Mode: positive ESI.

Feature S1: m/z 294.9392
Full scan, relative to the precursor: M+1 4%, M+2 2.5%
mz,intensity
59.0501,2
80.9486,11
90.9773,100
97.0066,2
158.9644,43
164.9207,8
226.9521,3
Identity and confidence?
Likely inorganic or metal-containing ion. It comes off at 353 s. Energy setting: 27.5.

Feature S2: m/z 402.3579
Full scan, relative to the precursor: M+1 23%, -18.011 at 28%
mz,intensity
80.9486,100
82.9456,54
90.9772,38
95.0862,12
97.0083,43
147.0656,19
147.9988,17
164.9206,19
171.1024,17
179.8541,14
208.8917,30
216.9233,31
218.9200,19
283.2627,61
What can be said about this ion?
Ion formula probably C23H48NO4+. A better scan would help confirm this. Some main peaks are unassigned, so the spectrum may be mixed. It comes off at 353 s. Energy setting: 27.5.

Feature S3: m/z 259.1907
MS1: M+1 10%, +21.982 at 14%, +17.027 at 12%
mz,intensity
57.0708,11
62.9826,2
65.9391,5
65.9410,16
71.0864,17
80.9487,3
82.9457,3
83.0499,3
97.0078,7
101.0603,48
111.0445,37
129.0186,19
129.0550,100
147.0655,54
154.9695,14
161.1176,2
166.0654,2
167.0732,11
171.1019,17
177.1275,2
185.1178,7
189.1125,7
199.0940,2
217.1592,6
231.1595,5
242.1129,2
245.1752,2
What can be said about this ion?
C14H27O4+; most likely C14H26O4 as [M+H]+. No structure assigned. Likely class: Fatty Acyls. It comes off at 353 s. Energy setting: 27.5.
Annotated peaks: m/z 57.0708 C4H9+ | m/z 71.0864 C5H11+ | m/z 101.0603 C5H9O2+ | m/z 111.0445 C6H7O2+ | m/z 129.0550 C6H9O3+ | m/z 147.0655 C6H11O4+ | m/z 171.1019 C9H15O3+ | m/z 185.1178 C10H17O3+ | m/z 189.1125 C9H17O4+ | m/z 231.1595 C12H23O4+
Structure candidates for C14H26O4 [M+H]+, most likely first: Diisobutyl adipate, CC(C)COC(=O)CCCCC(=O)OCC(C)C (0.30) | dibutyladipate, CCCCOC(=O)CCCCC(=O)OCCCC (0.21) | none of these (0.49)

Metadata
Organism: Homo sapiens
Mass spectrometer: Thermo Q Exactive Orbitrap
Strain: TERT-hWA
Time: day 6
Treatment: adipogenic differentiation cocktail
Material: Adipocyte spheroids
Extract: hexane phase
Method: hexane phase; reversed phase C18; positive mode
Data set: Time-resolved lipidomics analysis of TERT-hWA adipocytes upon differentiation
